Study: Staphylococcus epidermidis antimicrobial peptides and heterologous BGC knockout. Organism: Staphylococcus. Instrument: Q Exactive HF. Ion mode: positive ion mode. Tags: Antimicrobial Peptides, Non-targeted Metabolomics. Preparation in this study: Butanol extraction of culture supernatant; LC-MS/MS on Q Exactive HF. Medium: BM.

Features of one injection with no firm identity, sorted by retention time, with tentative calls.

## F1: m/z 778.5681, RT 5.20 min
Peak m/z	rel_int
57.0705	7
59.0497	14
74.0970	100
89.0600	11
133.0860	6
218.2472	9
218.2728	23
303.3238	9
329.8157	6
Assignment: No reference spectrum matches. No formula scored well. Fragments with one fitting formula: 133.0860 C6H13O3+, 89.0600 C4H9O2+, 74.0970 C4H12N+, 59.0497 C3H7O+, 57.0705 C4H9+.

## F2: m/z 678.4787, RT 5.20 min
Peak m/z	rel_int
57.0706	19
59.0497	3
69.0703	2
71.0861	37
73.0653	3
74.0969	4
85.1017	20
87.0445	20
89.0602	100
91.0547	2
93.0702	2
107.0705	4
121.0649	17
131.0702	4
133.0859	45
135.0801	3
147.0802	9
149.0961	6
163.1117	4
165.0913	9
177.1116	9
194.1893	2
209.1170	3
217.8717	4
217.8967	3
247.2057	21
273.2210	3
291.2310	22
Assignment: [M+NH4]+ of C35H64O11; a weak lead is CCCCCCCCCc1ccc(OCCOCCOCCOCCOCCOCCOCCOCCOCCOCCO)cc1 or something close to it.
Peak formulas, by exact mass: 57.0706: C4H9+ | 71.0861: C5H11+ | 85.1017: C6H13+ | 87.0445: C4H7O2+ | 89.0602: C4H9O2+ | 121.0649: C8H9O+ | 131.0702: C6H11O3+ | 133.0859: C6H13O3+ | 147.0802: C10H11O+ | 149.0961: C10H13O+ | 165.0913: C10H13O2+ | 247.2057: C17H27O+
Possible structures for C35H64O11 [M+NH4]+ (probability): CCCCCCCCCc1ccc(OCCOCCOCCOCCOCCOCCOCCOCCOCCOCCO)cc1, p=0.17 | CCCCCCC(C)(C)c1ccc(OCCOCCOCCOCCOCCOCCOCCOCCOCCOCCO)cc1, p=0.14 | CC(C)CC(C)CC(C)c1ccc(OCCOCCOCCOCCOCCOCCOCCOCCOCCOCCO)cc1, p=0.06 | something else, p=0.63

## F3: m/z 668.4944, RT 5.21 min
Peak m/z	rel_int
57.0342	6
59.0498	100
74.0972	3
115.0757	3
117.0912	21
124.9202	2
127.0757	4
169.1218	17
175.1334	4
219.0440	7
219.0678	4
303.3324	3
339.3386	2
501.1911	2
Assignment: Tentative composition C34H70NO11+. Likely class: Organooxygen compounds.
Peak formulas, by exact mass: 57.0342: C3H5O+ | 59.0498: C3H7O+ | 117.0912: C6H13O2+ | 169.1218: C10H17O2+ | 175.1334: C9H19O3+

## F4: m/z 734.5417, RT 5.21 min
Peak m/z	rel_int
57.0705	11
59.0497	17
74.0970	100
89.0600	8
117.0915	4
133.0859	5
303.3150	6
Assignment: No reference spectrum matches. Candidate ion formulas, none certain: C39H76NO11+ (78% of fragment height). Under C39H76NO11+: fragments: 74.0970 C4H12N+, 59.0497 C3H7O+, 57.0705 C4H9+.

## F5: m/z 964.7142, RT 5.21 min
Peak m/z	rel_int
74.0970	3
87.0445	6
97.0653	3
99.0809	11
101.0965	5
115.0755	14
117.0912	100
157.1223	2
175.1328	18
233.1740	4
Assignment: [M+NH4]+ of C48H98O17, probably CC(O)COC(C)COC(C)COC(C)COC(C)COC(C)COC(C)COC(C)COC(C)COC(C)COC(C)COC(C)COC(C)COC(C)COC(C)COC(C)CO. Likely class: Organooxygen compounds.
Peak formulas, by exact mass: 87.0445: C4H7O2+ | 99.0809: C6H11O+ | 101.0965: C6H13O+ | 115.0755: C6H11O2+ | 117.0912: C6H13O2+ | 175.1328: C9H19O3+
Possible structures for C48H98O17 [M+NH4]+ (probability): CC(O)COC(C)COC(C)COC(C)COC(C)COC(C)COC(C)COC(C)COC(C)COC(C)COC(C)COC(C)COC(C)COC(C)COC(C)COC(C)CO, p=0.75 | something else, p=0.25

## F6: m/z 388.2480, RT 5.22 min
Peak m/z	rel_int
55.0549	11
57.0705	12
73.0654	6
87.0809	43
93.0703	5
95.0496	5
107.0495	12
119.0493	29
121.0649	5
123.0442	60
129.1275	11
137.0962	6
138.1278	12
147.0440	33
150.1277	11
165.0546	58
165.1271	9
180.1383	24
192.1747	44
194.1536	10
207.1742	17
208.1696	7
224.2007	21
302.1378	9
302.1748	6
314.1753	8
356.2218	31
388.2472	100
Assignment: Ion C23H34NO4+, likely [M+H]+ of C23H33NO4; structure open.
Peak formulas, by exact mass: 55.0549: C4H7+ | 57.0705: C4H9+ | 73.0654: C4H9O+ | 87.0809: C5H11O+ | 93.0703: C7H9+ | 95.0496: C6H7O+ | 107.0495: C7H7O+ | 119.0493: C8H7O+ | 121.0649: C8H9O+ | 123.0442: C7H7O2+ | 129.1275: C8H17O+ | 137.0962: C9H13O+ | 138.1278: C9H16N+ | 147.0440: C9H7O2+ | 150.1277: C10H16N+ | 165.0546: C9H9O3+ | 165.1271: C11H17O+ | 180.1383: C11H18NO+ | 192.1747: C13H22N+ | 194.1536: C12H20NO+ | 207.1742: C14H23O+ | 208.1696: C13H22NO+ | 224.2007: C14H26NO+ | 314.1753: C19H24NO3+ | 388.2472: C23H34NO4+ (precursor)

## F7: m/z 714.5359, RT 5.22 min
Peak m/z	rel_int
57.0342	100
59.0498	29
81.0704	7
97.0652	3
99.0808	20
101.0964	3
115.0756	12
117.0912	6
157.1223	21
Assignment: Tentative composition C36H76NO12+.
Peak formulas, by exact mass: 57.0342: C3H5O+ | 59.0498: C3H7O+ | 81.0704: C6H9+ | 99.0808: C6H11O+ | 115.0756: C6H11O2+ | 117.0912: C6H13O2+ | 157.1223: C9H17O2+
Possible structures for C36H72O12 [M+NH4]+ (probability): C=CCOCC(C)OCC(C)OCC(C)OCC(C)OCC(C)OCC(C)OCC(C)OCC(C)OCC(C)OCC(C)OCC(C)O (in silico), p=0.14 | something else, p=0.86

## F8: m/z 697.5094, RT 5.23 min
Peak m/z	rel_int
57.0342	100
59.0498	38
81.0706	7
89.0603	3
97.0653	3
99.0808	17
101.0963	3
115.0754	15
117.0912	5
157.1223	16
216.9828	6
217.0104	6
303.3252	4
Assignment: Tentative composition C36H73O12+.
Peak formulas, by exact mass: 57.0342: C3H5O+ | 59.0498: C3H7O+ | 81.0706: C6H9+ | 99.0808: C6H11O+ | 115.0754: C6H11O2+ | 117.0912: C6H13O2+ | 157.1223: C9H17O2+ | 216.9828: C3H5O11+
Possible structures (probability): PPG (12), CC(O)COC(C)COC(C)COC(C)COC(C)COC(C)COC(C)COC(C)COC(C)COC(C)COC(C)COC(C)CO as [M+H-H2O]+, p=0.11 | C=CCOCC(C)OCC(C)OCC(C)OCC(C)OCC(C)OCC(C)OCC(C)OCC(C)OCC(C)OCC(C)OCC(C)O as [M+H]+ (in silico), p=0.06 | C=CCOC(C)COC(C)COC(C)COC(C)COC(C)COC(C)COC(C)COC(C)COC(C)COC(C)COC(C)CO as [M+H]+ (in silico), p=0.05 | C=CCOCC(C)OCC(C)OCC(C)OCC(C)OCC(C)O as [2M+H]+, p=0.05 | something else, p=0.73
